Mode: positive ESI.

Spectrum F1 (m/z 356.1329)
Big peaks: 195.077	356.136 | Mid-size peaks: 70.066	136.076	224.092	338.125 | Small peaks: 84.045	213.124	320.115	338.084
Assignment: Losses from the precursor: H2O to 338.125, 2 H2O to 320.115, C5H8O4 to 224.092. By mass alone: 136.076 C8H10NO+, 84.045 C4H6NO+, 70.066 C4H8N+. Commonly read as 136.076 (tyrosine immonium), 84.045 (glutamate or glutamine fragment), 70.066 (proline immonium), though other structures fit. Formula: undetermined. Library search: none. Retention 4.3 min.

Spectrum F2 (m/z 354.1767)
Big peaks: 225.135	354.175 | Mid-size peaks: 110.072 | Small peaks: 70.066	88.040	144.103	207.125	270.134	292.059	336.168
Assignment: Ion formula probably C15H24N5O5+. Retention 4.3 min.
Fragment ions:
  354.175 precursor
  336.168 C15H22N5O4+ (H2O lost)
  270.134 C13H20NO5+ (C2H4N4 lost)
  225.135 C10H17N4O2+ (C5H7NO3 lost)
  207.125 C10H15N4O+ (C5H9NO4 lost)
  144.103 C7H14NO2+
  110.072 C5H8N3+
  88.040 C3H6NO2+
  70.066 C4H8N+

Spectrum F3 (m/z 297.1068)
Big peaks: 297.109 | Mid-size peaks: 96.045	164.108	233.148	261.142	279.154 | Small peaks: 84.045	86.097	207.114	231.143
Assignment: By mass alone: 164.108 C10H14NO+, 96.045 C5H6NO+, 86.097 C5H12N+, 84.045 C4H6NO+. Commonly read as 86.097 (leucine or isoleucine immonium), 84.045 (glutamate or glutamine fragment), though other structures fit. Formula: undetermined. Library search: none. Retention 4.4 min.

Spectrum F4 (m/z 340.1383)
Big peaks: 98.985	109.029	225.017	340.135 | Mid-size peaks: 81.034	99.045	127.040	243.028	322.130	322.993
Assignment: Losses from the precursor: H2O to 322.130. By mass alone: 127.040 C6H7O3+, 109.029 C6H5O2+, 99.045 C5H7O2+, 81.034 C5H5O+. Formula: undetermined. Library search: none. Retention 4.3 min.

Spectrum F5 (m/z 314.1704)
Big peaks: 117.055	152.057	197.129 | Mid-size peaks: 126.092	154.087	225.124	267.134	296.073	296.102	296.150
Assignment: Ion formula probably C14H24N3O5+. The call may need more than this one scan. Retention 4.3 min.

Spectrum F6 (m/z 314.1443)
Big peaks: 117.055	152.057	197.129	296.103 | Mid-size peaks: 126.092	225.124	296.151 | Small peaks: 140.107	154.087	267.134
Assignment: By mass alone: 154.087 C8H12NO2+, 140.107 C8H14NO+, 126.092 C7H12NO+, 117.055 C5H9O3+. Formula: undetermined. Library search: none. Retention 4.3 min.

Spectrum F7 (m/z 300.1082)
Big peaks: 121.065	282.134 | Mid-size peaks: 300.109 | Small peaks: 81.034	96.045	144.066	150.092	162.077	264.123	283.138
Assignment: Ion formula probably C13H18NO7+. This ion alone may not settle the call. Some main peaks are unassigned, so the spectrum may be mixed. Retention 4.4 min.

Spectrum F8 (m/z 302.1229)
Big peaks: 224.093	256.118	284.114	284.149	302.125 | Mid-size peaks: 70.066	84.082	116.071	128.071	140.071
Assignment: Composition C13H20NO7+; not identified further. Retention 4.4 min.
Fragment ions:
  302.125 precursor
  284.114 C13H18NO6+ (H2O lost)
  224.093 C11H14NO4+ (C2H6O3 lost)
  140.071 C7H10NO2+ (C6H10O5 lost)
  128.071 C6H10NO2+ (C7H10O5 lost)
  116.071 C5H10NO2+ (C8H10O5 lost)
  84.082 C5H10N+
  70.066 C4H8N+

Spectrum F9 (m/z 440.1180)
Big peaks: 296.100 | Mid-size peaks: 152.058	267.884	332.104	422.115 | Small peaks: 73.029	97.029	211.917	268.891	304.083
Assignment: By mass alone: 97.029 C5H5O2+, 73.029 C3H5O2+. Formula: undetermined. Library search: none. Retention 4.4 min.

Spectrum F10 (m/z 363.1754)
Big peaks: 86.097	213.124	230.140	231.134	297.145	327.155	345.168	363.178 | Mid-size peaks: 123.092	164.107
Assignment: Ion C15H27N2O8+, likely [M+H]+ of C15H26N2O8; structure open. Retention 4.3 min.
Fragment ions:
  363.178 precursor
  345.168 C15H25N2O7+ (H2O lost)
  327.155 C15H23N2O6+ (2 H2O lost)
  297.145 C14H21N2O5+ (CH6O3 lost)
  231.134 C10H19N2O4+ (C5H8O4 lost)
  230.140 C11H20NO4+ (C4H7NO4 lost)
  213.124 C10H17N2O3+ (C5H10O5 lost)
  164.107 C10H14NO+ (C5H13NO7 lost)
  123.092 C7H11N2+
  86.097 C5H12N+

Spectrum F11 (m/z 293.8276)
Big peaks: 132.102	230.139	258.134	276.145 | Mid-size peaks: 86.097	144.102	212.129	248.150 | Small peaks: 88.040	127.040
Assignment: By mass alone: 88.040 C3H6NO2+, 86.097 C5H12N+. Commonly read as 86.097 (leucine or isoleucine immonium), though other structures fit. Formula: undetermined. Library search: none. Retention 4.4 min.

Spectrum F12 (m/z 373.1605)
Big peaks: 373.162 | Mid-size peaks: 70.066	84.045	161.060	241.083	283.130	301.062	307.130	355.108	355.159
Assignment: Ion formula probably C16H25N2O8+. This ion alone may not settle the call. Retention 4.3 min.
Fragment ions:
  373.162 precursor
  307.130 C15H19N2O5+ (CH6O3 lost)
  283.130 C13H19N2O5+ (C3H6O3 lost)
  241.083 C10H13N2O5+ (C6H12O3 lost)
  161.060 C10H9O2+
  84.045 C4H6NO+
  70.066 C4H8N+

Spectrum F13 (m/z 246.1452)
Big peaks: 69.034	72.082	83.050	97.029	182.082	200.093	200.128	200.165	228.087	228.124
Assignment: By mass alone: 97.029 C5H5O2+, 83.050 C5H7O+, 72.082 C4H10N+, 69.034 C4H5O+. Formula: undetermined. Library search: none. Retention 4.3 min.

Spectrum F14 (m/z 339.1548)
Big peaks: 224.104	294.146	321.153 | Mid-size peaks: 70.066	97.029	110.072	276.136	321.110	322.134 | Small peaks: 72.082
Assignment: Ion formula probably C16H23N2O6+. Retention 4.3 min.

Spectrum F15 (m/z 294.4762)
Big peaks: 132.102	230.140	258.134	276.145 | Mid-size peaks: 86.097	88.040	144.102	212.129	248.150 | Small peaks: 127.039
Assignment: By mass alone: 88.040 C3H6NO2+, 86.097 C5H12N+. Commonly read as 86.097 (leucine or isoleucine immonium), though other structures fit. Formula: undetermined. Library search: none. Retention 4.4 min.

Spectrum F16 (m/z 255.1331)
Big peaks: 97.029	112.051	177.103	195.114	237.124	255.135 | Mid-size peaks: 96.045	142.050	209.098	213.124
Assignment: Ion formula probably C12H19N2O4+. This ion alone may not settle the call. Retention 4.4 min.
Fragment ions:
  255.135 precursor
  237.124 C12H17N2O3+ (H2O lost)
  213.124 C10H17N2O3+ (C2H2O lost)
  195.114 C10H15N2O2+ (C2H4O2 lost)
  177.103 C10H13N2O+ (C2H6O3 lost)
  142.050 C6H8NO3+ (C6H11NO lost)
  97.029 C5H5O2+ (C7H14N2O2 lost)
  96.045 C5H6NO+ (C7H13NO3 lost)

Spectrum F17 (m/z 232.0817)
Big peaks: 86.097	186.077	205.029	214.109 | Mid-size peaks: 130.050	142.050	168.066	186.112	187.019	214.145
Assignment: Ion formula probably C9H14NO6+. Retention 4.3 min.
Fragment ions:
  186.077 C8H12NO4+ (CH2O2 lost)
  168.066 C8H10NO3+ (CH2O2 + H2O lost)
  142.050 C6H8NO3+ (C3H6O3 lost)
  130.050 C5H8NO3+ (C4H6O3 lost)
  86.097 C5H12N+ (C4H2O6 lost)

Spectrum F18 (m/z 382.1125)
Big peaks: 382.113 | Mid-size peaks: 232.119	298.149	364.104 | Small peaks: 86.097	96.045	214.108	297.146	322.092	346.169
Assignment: Ion formula probably C15H21NNaO9+. Retention 4.3 min.

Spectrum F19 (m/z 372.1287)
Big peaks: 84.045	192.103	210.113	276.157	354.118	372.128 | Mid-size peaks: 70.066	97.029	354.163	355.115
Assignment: Ion C16H22NO9+, likely [M+H]+ of C16H21NO9; structure open. Retention 4.3 min.
Fragment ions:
  372.128 precursor
  210.113 C11H16NO3+ (C5H6O6 lost)
  192.103 C11H14NO2+ (C5H8O7 lost)
  97.029 C5H5O2+
  84.045 C4H6NO+
  70.066 C4H8N+

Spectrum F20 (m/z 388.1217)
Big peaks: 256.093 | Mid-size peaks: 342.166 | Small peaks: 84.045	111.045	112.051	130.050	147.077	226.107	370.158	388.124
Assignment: By mass alone: 147.077 C5H11N2O3+, 130.050 C5H8NO3+, 112.051 C4H6N3O+. Formula: undetermined. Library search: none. Retention 4.4 min.

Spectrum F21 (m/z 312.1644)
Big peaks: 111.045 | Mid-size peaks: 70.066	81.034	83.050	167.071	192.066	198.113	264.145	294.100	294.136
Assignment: Tentative formulas, best first: C12H26NO8+, score 0.51. Under C12H26NO8+: fragment formulas: 264.145 C11H22NO6+, 198.113 C10H16NO3+, 167.071 C9H11O3+, 111.045 C6H7O2+, 83.050 C5H7O+, 81.034 C5H5O+. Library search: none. Retention 4.3 min.

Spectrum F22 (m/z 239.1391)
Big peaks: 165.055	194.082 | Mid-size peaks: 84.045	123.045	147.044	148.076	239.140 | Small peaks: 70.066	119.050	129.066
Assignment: [M+H]+ of C12H18N2O3; a weak lead is NCCCNC(Cc1ccc(O)cc1)C(=O)O or something close to it. Retention 4.3 min.
Candidates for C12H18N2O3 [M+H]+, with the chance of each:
  NCCCNC(Cc1ccc(O)cc1)C(=O)O (49%)
  not listed (51%)
Fragment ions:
  239.140 precursor
  194.082 C10H12NO3+ (C2H7N lost)
  165.055 C9H9O3+ (C3H10N2 lost)
  148.076 C9H10NO+ (C3H9NO2 lost)
  147.044 C9H7O2+ (C3H12N2O lost)
  129.066 C5H9N2O2+ (C7H10O lost)
  123.045 C7H7O2+ (C5H12N2O lost)
  119.050 C8H7O+ (C4H12N2O2 lost)
  84.045 C4H6NO+ (C8H13NO2 lost)
  70.066 C4H8N+ (C8H11NO3 lost)

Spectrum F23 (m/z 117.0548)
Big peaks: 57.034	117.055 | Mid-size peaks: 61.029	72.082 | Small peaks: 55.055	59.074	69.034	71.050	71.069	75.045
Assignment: Ion C5H9O3+, likely [M+H]+ of C5H8O3; structure open. Retention 4.3 min.
Fragment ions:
  117.055 precursor
  61.029 C2H5O2+ (C3H4O lost)
  57.034 C3H5O+ (C2H4O2 lost)

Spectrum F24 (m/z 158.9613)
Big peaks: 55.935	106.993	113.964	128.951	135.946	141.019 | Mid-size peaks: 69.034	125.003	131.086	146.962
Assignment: Reads as inorganic or metal-containing ion. Retention 4.3 min.

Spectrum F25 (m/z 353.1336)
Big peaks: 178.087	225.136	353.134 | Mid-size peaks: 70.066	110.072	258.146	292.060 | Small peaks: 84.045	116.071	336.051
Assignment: By mass alone: 116.071 C5H10NO2+, 110.072 C5H8N3+, 84.045 C4H6NO+, 70.066 C4H8N+. Commonly read as 110.072 (histidine immonium), 70.066 (proline immonium), though other structures fit. Tentative formulas, best first: C10H22N6O6P+, score 0.11. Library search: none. Retention 4.3 min.

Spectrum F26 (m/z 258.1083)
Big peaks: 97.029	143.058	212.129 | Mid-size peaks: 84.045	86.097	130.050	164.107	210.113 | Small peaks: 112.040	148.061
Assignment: Ion formula probably C10H16N3O5+. Retention 4.3 min.

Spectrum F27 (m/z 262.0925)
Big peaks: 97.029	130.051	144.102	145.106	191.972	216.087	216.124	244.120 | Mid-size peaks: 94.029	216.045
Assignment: Ion formula probably C10H16NO7+. This ion alone may not settle the call. Retention 4.3 min.
Fragment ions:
  216.087 C9H14NO5+ (CH2O2 lost)
  144.102 C7H14NO2+ (C3H2O5 lost)
  130.051 C5H8NO3+ (C5H8O4 lost)
  97.029 C5H5O2+ (C5H11NO5 lost)
  94.029 C5H4NO+ (C5H12O6 lost)

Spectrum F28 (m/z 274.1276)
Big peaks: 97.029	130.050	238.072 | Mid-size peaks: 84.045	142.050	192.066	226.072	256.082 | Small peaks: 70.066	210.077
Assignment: Ion formula probably C12H20NO6+. Retention 4.4 min.
Fragment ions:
  226.072 C10H12NO5+ (C2H8O lost)
  210.077 C10H12NO4+ (C2H8O2 lost)
  192.066 C10H10NO3+ (C2H10O3 lost)
  142.050 C6H8NO3+ (C6H12O3 lost)
  130.050 C5H8NO3+ (C7H12O3 lost)
  97.029 C5H5O2+ (C7H15NO4 lost)
  84.045 C4H6NO+ (C8H14O5 lost)
  70.066 C4H8N+

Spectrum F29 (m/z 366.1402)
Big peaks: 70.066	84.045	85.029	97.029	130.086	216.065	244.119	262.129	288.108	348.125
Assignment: Ion formula probably C14H24NO10+. Retention 4.3 min.
Fragment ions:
  262.129 C11H20NO6+ (C3H4O4 lost)
  244.119 C11H18NO5+ (C3H6O5 lost)
  130.086 C6H12NO2+
  97.029 C5H5O2+
  85.029 C4H5O2+
  84.045 C4H6NO+
  70.066 C4H8N+

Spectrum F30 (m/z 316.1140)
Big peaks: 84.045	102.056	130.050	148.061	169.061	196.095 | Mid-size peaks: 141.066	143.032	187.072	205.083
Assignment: Ion C12H18N3O7+, likely [M+H]+ of C12H17N3O7; structure open. Retention 4.3 min.
Fragment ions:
  205.083 C7H13N2O5+ (C5H5NO2 lost)
  187.072 C7H11N2O4+ (C5H7NO3 lost)
  169.061 C7H9N2O3+ (C5H9NO4 lost)
  148.061 C5H10NO4+ (C7H8N2O3 lost)
  141.066 C6H9N2O2+ (C6H9NO5 lost)
  130.050 C5H8NO3+ (C7H10N2O4 lost)
  102.056 C4H8NO2+
  84.045 C4H6NO+

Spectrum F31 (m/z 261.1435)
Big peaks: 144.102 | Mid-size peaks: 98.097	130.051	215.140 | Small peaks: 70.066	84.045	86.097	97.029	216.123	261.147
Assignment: Ion C11H21N2O5+, likely [M+H]+ of C11H20N2O5; structure open. Retention 4.4 min.
Fragment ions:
  261.147 precursor
  215.140 C10H19N2O3+ (CH2O2 lost)
  144.102 C7H14NO2+ (C4H7NO3 lost)
  130.051 C5H8NO3+ (C6H13NO2 lost)
  98.097 C6H12N+ (C5H9NO5 lost)
  97.029 C5H5O2+ (C6H16N2O3 lost)
  86.097 C5H12N+ (C6H9NO5 lost)
  84.045 C4H6NO+ (C7H15NO4 lost)
  70.066 C4H8N+ (C7H13NO5 lost)

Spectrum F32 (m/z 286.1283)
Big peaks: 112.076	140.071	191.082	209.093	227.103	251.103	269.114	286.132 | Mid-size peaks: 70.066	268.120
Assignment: Likely calcium adduct ion: CaC7H24N3O6+. Retention 4.3 min.

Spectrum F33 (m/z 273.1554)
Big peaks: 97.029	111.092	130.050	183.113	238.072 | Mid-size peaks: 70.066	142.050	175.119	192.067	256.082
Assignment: Ion formula probably C11H21N4O4+. This ion alone may not settle the call. Retention 4.4 min.
Fragment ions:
  183.113 C9H15N2O2+ (C2H6N2O2 lost)
  175.119 C6H15N4O2+ (C5H6O2 lost)
  142.050 C6H8NO3+ (C5H13N3O lost)
  130.050 C5H8NO3+ (C6H13N3O lost)
  111.092 C6H11N2+ (C5H10N2O4 lost)
  97.029 C5H5O2+ (C6H16N4O2 lost)
  70.066 C4H8N+

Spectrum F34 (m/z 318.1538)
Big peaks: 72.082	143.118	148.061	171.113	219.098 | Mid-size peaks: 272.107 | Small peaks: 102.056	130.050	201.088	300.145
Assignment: Ion formula probably C14H24NO7+. This ion alone may not settle the call. Some main peaks are unassigned, so the spectrum may be mixed. Retention 4.4 min.

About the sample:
Source given for the study: cereal vinegar sediment (food)
Instrument: Q Exactive HF-X
Study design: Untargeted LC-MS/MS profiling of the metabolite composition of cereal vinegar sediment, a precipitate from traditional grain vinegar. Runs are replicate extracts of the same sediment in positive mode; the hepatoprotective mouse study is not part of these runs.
Material: cereal vinegar sediment
Extract: 80% methanol
Method: positive mode, HSS T3, Q Exactive HF-X
Project: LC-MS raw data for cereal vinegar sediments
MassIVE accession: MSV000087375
